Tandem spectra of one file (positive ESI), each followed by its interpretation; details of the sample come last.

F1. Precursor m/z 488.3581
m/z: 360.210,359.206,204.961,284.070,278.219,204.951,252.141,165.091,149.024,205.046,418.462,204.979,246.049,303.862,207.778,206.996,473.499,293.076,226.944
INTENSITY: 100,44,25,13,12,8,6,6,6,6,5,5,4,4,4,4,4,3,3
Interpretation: Composition C26H50NO7+; not identified further. This scan alone may not settle the call. Much of the strong signal is not assigned to this ion. Retention 1302 s.

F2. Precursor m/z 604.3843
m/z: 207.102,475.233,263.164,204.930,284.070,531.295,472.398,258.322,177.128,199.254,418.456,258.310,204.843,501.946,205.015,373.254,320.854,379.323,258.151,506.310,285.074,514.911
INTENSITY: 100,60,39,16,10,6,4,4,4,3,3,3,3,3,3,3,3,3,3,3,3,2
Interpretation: [M+NH4]+ of C34H50O8, probably Cc1cc(CCC(=O)OCCOCCOCCOC(=O)CCc2cc(C)c(O)c(C(C)(C)C)c2)cc(C(C)(C)C)c1O. Class: Benzene and substituted derivatives. Confidence 0.80. Retention 1029 s.
Candidates for C34H50O8 [M+NH4]+, with the chance of each: Cc1cc(CCC(=O)OCCOCCOCCOC(=O)CCc2cc(C)c(O)c(C(C)(C)C)c2)cc(C(C)(C)C)c1O 80% | none of these 20%
Annotated peaks: m/z 207.102 C12H15O3+ | m/z 263.164 C16H23O3+ | m/z 475.233 C26H35O8+ | m/z 531.295 C30H43O8+

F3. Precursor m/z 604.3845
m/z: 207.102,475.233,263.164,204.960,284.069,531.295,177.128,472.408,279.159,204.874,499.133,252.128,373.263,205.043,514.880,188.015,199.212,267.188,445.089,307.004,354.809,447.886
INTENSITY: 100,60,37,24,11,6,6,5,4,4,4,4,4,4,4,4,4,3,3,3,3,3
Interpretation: [M+NH4]+ of C34H50O8, probably Cc1cc(CCC(=O)OCCOCCOCCOC(=O)CCc2cc(C)c(O)c(C(C)(C)C)c2)cc(C(C)(C)C)c1O. Class: Benzene and substituted derivatives. Confidence 0.79. Retention 1363 s.
Candidates for C34H50O8 [M+NH4]+, with the chance of each: Cc1cc(CCC(=O)OCCOCCOCCOC(=O)CCc2cc(C)c(O)c(C(C)(C)C)c2)cc(C(C)(C)C)c1O 79% | none of these 21%
Annotated peaks: m/z 177.128 C12H17O+ | m/z 207.102 C12H15O3+ | m/z 263.164 C16H23O3+ | m/z 279.159 C16H23O4+ | m/z 475.233 C26H35O8+ | m/z 531.295 C30H43O8+

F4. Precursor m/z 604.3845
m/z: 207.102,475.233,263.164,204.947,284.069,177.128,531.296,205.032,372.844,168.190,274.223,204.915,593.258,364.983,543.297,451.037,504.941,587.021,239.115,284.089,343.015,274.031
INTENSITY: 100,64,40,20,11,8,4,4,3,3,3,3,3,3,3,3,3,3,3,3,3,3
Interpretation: [M+NH4]+ of C34H50O8, probably Cc1cc(CCC(=O)OCCOCCOCCOC(=O)CCc2cc(C)c(O)c(C(C)(C)C)c2)cc(C(C)(C)C)c1O. Class: Benzene and substituted derivatives. Confidence 0.80. Retention 1193 s.
Candidates for C34H50O8 [M+NH4]+, with the chance of each: Cc1cc(CCC(=O)OCCOCCOCCOC(=O)CCc2cc(C)c(O)c(C(C)(C)C)c2)cc(C(C)(C)C)c1O 80% | none of these 20%
Annotated peaks: m/z 177.128 C12H17O+ | m/z 207.102 C12H15O3+ | m/z 263.164 C16H23O3+ | m/z 475.233 C26H35O8+ | m/z 531.296 C30H43O8+

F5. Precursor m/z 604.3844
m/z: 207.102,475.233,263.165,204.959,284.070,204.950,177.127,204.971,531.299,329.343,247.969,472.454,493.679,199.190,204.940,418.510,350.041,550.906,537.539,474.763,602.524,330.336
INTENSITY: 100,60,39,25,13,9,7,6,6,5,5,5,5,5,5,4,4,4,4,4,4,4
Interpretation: [M+NH4]+ of C34H50O8; a weak lead is Cc1cc(CCC(=O)OCCOCCOCCOC(=O)CCc2cc(C)c(O)c(C(C)(C)C)c2)cc(C(C)(C)C)c1O or something close to it. The call may need more than this one scan. Confidence 0.51. Retention 1530 s.
Candidates for C34H50O8 [M+NH4]+, with the chance of each: Cc1cc(CCC(=O)OCCOCCOCCOC(=O)CCc2cc(C)c(O)c(C(C)(C)C)c2)cc(C(C)(C)C)c1O 37% | none of these 63%
Annotated peaks: m/z 177.127 C12H17O+ | m/z 207.102 C12H15O3+ | m/z 263.165 C16H23O3+ | m/z 475.233 C26H35O8+

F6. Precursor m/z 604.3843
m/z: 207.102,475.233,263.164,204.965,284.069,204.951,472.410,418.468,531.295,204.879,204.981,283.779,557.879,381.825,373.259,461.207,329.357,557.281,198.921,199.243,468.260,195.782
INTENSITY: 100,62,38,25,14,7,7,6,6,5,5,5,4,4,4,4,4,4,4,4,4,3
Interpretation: [M+NH4]+ of C34H50O8, probably Cc1cc(CCC(=O)OCCOCCOCCOC(=O)CCc2cc(C)c(O)c(C(C)(C)C)c2)cc(C(C)(C)C)c1O. Class: Benzene and substituted derivatives. Confidence 0.78. Retention 1563 s.
Candidates for C34H50O8 [M+NH4]+, with the chance of each: Cc1cc(CCC(=O)OCCOCCOCCOC(=O)CCc2cc(C)c(O)c(C(C)(C)C)c2)cc(C(C)(C)C)c1O 78% | none of these 22%
Annotated peaks: m/z 207.102 C12H15O3+ | m/z 263.164 C16H23O3+ | m/z 373.259 C20H37O6+ | m/z 475.233 C26H35O8+ | m/z 531.295 C30H43O8+

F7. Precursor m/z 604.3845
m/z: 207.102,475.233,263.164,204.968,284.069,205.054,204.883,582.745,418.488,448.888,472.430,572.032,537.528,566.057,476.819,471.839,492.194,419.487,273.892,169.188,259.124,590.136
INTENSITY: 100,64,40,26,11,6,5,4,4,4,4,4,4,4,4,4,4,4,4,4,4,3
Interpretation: Ranked ion formulas (unconfirmed): C34H54NO8+ 0.45. Retention 1397 s.

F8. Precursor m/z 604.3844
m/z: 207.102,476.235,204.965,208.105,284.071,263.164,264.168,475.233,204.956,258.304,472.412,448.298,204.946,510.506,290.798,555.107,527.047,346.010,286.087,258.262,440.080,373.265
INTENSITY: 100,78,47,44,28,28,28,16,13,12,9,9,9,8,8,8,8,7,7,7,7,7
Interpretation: Composition C34H54NO8+; not identified further. Much of the strong signal is not assigned to this ion. Retention 1513 s.

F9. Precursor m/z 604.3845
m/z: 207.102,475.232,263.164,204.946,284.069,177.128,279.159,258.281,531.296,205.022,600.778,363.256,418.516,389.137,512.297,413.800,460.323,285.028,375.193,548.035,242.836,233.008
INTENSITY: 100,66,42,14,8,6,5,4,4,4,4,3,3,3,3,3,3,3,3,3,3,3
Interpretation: [M+NH4]+ of C34H50O8, probably Cc1cc(CCC(=O)OCCOCCOCCOC(=O)CCc2cc(C)c(O)c(C(C)(C)C)c2)cc(C(C)(C)C)c1O. Class: Benzene and substituted derivatives. Confidence 0.79. Retention 1093 s.
Candidates for C34H50O8 [M+NH4]+, with the chance of each: Cc1cc(CCC(=O)OCCOCCOCCOC(=O)CCc2cc(C)c(O)c(C(C)(C)C)c2)cc(C(C)(C)C)c1O 79% | none of these 21%
Annotated peaks: m/z 177.128 C12H17O+ | m/z 207.102 C12H15O3+ | m/z 263.164 C16H23O3+ | m/z 279.159 C16H23O4+ | m/z 475.232 C26H35O8+ | m/z 531.296 C30H43O8+

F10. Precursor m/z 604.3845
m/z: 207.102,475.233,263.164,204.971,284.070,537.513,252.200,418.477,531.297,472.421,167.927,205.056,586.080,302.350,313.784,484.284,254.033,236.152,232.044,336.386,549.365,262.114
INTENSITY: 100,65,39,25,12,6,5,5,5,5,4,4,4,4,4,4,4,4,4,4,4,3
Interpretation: [M+NH4]+ of C34H50O8, probably Cc1cc(CCC(=O)OCCOCCOCCOC(=O)CCc2cc(C)c(O)c(C(C)(C)C)c2)cc(C(C)(C)C)c1O. Class: Benzene and substituted derivatives. Confidence 0.78. Retention 1431 s.
Candidates for C34H50O8 [M+NH4]+, with the chance of each: Cc1cc(CCC(=O)OCCOCCOCCOC(=O)CCc2cc(C)c(O)c(C(C)(C)C)c2)cc(C(C)(C)C)c1O 78% | none of these 22%
Annotated peaks: m/z 207.102 C12H15O3+ | m/z 263.164 C16H23O3+ | m/z 475.233 C26H35O8+

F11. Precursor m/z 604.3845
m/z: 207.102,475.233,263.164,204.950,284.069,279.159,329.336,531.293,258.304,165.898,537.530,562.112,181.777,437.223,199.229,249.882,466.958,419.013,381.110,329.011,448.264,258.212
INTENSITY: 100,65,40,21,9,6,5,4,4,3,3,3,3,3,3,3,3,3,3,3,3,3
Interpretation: [M+NH4]+ of C34H50O8, probably Cc1cc(CCC(=O)OCCOCCOCCOC(=O)CCc2cc(C)c(O)c(C(C)(C)C)c2)cc(C(C)(C)C)c1O. Class: Benzene and substituted derivatives. Confidence 0.79. Retention 1163 s.
Candidates for C34H50O8 [M+NH4]+, with the chance of each: Cc1cc(CCC(=O)OCCOCCOCCOC(=O)CCc2cc(C)c(O)c(C(C)(C)C)c2)cc(C(C)(C)C)c1O 79% | none of these 21%
Annotated peaks: m/z 207.102 C12H15O3+ | m/z 263.164 C16H23O3+ | m/z 279.159 C16H23O4+ | m/z 475.233 C26H35O8+

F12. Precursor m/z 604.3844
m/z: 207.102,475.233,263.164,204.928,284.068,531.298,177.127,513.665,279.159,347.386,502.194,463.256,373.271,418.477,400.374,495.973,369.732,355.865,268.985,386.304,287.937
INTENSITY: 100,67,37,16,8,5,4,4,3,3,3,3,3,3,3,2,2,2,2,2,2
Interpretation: [M+NH4]+ of C34H50O8, probably Cc1cc(CCC(=O)OCCOCCOCCOC(=O)CCc2cc(C)c(O)c(C(C)(C)C)c2)cc(C(C)(C)C)c1O. Class: Benzene and substituted derivatives. Confidence 0.81. Retention 1062 s.
Candidates for C34H50O8 [M+NH4]+, with the chance of each: Cc1cc(CCC(=O)OCCOCCOCCOC(=O)CCc2cc(C)c(O)c(C(C)(C)C)c2)cc(C(C)(C)C)c1O 81% | none of these 19%
Annotated peaks: m/z 207.102 C12H15O3+ | m/z 263.164 C16H23O3+ | m/z 475.233 C26H35O8+

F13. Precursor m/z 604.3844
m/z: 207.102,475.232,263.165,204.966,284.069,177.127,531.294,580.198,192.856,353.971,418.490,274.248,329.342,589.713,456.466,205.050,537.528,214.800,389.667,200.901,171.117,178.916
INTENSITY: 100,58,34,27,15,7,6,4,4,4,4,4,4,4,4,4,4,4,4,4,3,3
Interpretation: [M+NH4]+ of C34H50O8, probably Cc1cc(CCC(=O)OCCOCCOCCOC(=O)CCc2cc(C)c(O)c(C(C)(C)C)c2)cc(C(C)(C)C)c1O. Class: Benzene and substituted derivatives. Confidence 0.78. Retention 1464 s.
Candidates for C34H50O8 [M+NH4]+, with the chance of each: Cc1cc(CCC(=O)OCCOCCOCCOC(=O)CCc2cc(C)c(O)c(C(C)(C)C)c2)cc(C(C)(C)C)c1O 78% | none of these 22%
Annotated peaks: m/z 177.127 C12H17O+ | m/z 207.102 C12H15O3+ | m/z 263.165 C16H23O3+ | m/z 329.342 C21H45O2+ | m/z 475.232 C26H35O8+ | m/z 531.294 C30H43O8+

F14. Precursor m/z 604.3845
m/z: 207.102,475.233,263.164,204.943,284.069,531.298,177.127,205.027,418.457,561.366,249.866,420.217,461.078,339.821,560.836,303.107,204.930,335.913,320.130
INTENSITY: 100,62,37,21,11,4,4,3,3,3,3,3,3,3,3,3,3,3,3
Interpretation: [M+NH4]+ of C34H50O8, probably Cc1cc(CCC(=O)OCCOCCOCCOC(=O)CCc2cc(C)c(O)c(C(C)(C)C)c2)cc(C(C)(C)C)c1O. Class: Benzene and substituted derivatives. Confidence 0.80. Retention 1127 s.
Candidates for C34H50O8 [M+NH4]+, with the chance of each: Cc1cc(CCC(=O)OCCOCCOCCOC(=O)CCc2cc(C)c(O)c(C(C)(C)C)c2)cc(C(C)(C)C)c1O 80% | none of these 20%
Annotated peaks: m/z 177.127 C12H17O+ | m/z 207.102 C12H15O3+ | m/z 263.164 C16H23O3+ | m/z 475.233 C26H35O8+

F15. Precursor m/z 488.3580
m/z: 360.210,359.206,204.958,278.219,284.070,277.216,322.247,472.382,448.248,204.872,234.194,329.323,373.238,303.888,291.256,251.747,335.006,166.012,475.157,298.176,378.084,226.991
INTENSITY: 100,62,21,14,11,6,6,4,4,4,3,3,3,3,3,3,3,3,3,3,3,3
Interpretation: Composition C26H50NO7+; not identified further. This scan alone may not settle the call. Much of the strong signal is not assigned to this ion. Retention 1305 s.

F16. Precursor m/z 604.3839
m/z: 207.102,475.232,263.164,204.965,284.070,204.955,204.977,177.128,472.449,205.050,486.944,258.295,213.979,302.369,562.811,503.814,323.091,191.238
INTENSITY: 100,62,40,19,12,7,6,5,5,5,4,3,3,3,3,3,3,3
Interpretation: [M+NH4]+ of C34H50O8, probably Cc1cc(CCC(=O)OCCOCCOCCOC(=O)CCc2cc(C)c(O)c(C(C)(C)C)c2)cc(C(C)(C)C)c1O. Class: Benzene and substituted derivatives. Confidence 0.79. Retention 1497 s.
Candidates for C34H50O8 [M+NH4]+, with the chance of each: Cc1cc(CCC(=O)OCCOCCOCCOC(=O)CCc2cc(C)c(O)c(C(C)(C)C)c2)cc(C(C)(C)C)c1O 79% | none of these 21%
Annotated peaks: m/z 177.128 C12H17O+ | m/z 205.050 C11H9O4+ | m/z 207.102 C12H15O3+ | m/z 263.164 C16H23O3+ | m/z 475.232 C26H35O8+

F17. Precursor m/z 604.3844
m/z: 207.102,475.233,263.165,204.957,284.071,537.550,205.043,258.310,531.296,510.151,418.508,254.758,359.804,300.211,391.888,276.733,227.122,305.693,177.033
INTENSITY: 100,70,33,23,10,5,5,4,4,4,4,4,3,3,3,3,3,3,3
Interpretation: [M+NH4]+ of C34H50O8, probably Cc1cc(CCC(=O)OCCOCCOCCOC(=O)CCc2cc(C)c(O)c(C(C)(C)C)c2)cc(C(C)(C)C)c1O. Class: Benzene and substituted derivatives. Confidence 0.79. Retention 1527 s.
Candidates for C34H50O8 [M+NH4]+, with the chance of each: Cc1cc(CCC(=O)OCCOCCOCCOC(=O)CCc2cc(C)c(O)c(C(C)(C)C)c2)cc(C(C)(C)C)c1O 79% | none of these 21%
Annotated peaks: m/z 207.102 C12H15O3+ | m/z 263.165 C16H23O3+ | m/z 475.233 C26H35O8+ | m/z 531.296 C30H43O8+

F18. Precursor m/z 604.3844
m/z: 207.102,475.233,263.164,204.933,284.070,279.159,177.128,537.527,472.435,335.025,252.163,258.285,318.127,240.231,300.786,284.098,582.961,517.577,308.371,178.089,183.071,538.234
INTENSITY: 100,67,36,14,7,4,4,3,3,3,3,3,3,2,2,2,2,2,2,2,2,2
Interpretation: [M+NH4]+ of C34H50O8, probably Cc1cc(CCC(=O)OCCOCCOCCOC(=O)CCc2cc(C)c(O)c(C(C)(C)C)c2)cc(C(C)(C)C)c1O. Class: Benzene and substituted derivatives. Confidence 0.80. Retention 994 s.
Candidates for C34H50O8 [M+NH4]+, with the chance of each: Cc1cc(CCC(=O)OCCOCCOCCOC(=O)CCc2cc(C)c(O)c(C(C)(C)C)c2)cc(C(C)(C)C)c1O 80% | none of these 20%
Annotated peaks: m/z 177.128 C12H17O+ | m/z 207.102 C12H15O3+ | m/z 263.164 C16H23O3+ | m/z 279.159 C16H23O4+ | m/z 475.233 C26H35O8+

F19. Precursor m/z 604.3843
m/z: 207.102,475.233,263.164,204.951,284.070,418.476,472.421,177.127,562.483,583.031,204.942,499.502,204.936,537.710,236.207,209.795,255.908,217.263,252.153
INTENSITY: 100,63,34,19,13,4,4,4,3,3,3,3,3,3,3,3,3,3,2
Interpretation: [M+NH4]+ of C34H50O8, probably Cc1cc(CCC(=O)OCCOCCOCCOC(=O)CCc2cc(C)c(O)c(C(C)(C)C)c2)cc(C(C)(C)C)c1O. Class: Benzene and substituted derivatives. Confidence 0.80. Retention 1226 s.
Candidates for C34H50O8 [M+NH4]+, with the chance of each: Cc1cc(CCC(=O)OCCOCCOCCOC(=O)CCc2cc(C)c(O)c(C(C)(C)C)c2)cc(C(C)(C)C)c1O 80% | none of these 20%
Annotated peaks: m/z 207.102 C12H15O3+ | m/z 263.164 C16H23O3+ | m/z 475.233 C26H35O8+

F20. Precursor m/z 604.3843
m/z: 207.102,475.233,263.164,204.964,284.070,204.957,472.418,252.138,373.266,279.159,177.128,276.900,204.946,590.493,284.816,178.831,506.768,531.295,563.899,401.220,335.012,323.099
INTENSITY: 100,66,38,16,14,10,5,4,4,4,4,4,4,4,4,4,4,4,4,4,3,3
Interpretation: [M+NH4]+ of C34H50O8, probably Cc1cc(CCC(=O)OCCOCCOCCOC(=O)CCc2cc(C)c(O)c(C(C)(C)C)c2)cc(C(C)(C)C)c1O. Class: Benzene and substituted derivatives. Confidence 0.79. Retention 1330 s.
Candidates for C34H50O8 [M+NH4]+, with the chance of each: Cc1cc(CCC(=O)OCCOCCOCCOC(=O)CCc2cc(C)c(O)c(C(C)(C)C)c2)cc(C(C)(C)C)c1O 79% | none of these 21%
Annotated peaks: m/z 207.102 C12H15O3+ | m/z 252.138 C17H18NO+ | m/z 263.164 C16H23O3+ | m/z 279.159 C16H23O4+ | m/z 475.233 C26H35O8+

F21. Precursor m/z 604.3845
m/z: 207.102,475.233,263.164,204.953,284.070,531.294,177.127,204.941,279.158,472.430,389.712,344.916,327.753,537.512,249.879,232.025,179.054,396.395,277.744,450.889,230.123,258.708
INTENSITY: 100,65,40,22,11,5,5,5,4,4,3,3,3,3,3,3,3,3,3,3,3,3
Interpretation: [M+NH4]+ of C34H50O8, probably Cc1cc(CCC(=O)OCCOCCOCCOC(=O)CCc2cc(C)c(O)c(C(C)(C)C)c2)cc(C(C)(C)C)c1O. Class: Benzene and substituted derivatives. Confidence 0.79. Retention 1262 s.
Candidates for C34H50O8 [M+NH4]+, with the chance of each: Cc1cc(CCC(=O)OCCOCCOCCOC(=O)CCc2cc(C)c(O)c(C(C)(C)C)c2)cc(C(C)(C)C)c1O 79% | none of these 21%
Annotated peaks: m/z 177.127 C12H17O+ | m/z 207.102 C12H15O3+ | m/z 263.164 C16H23O3+ | m/z 475.233 C26H35O8+ | m/z 531.294 C30H43O8+

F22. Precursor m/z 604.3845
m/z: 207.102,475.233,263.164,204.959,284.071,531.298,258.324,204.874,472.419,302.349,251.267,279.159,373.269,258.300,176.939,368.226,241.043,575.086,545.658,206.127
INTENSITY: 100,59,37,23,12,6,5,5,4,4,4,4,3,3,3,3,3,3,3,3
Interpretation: Ranked ion formulas (unconfirmed): C34H54NO8+ 0.29. Retention 1295 s.

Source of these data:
Source: Chlorella sorokiniana
Instrument: LTQ Orbitrap
Extract: acetonitrile
Material: culture
Data set: Thesis - Chapter 3: Extraction Solvent
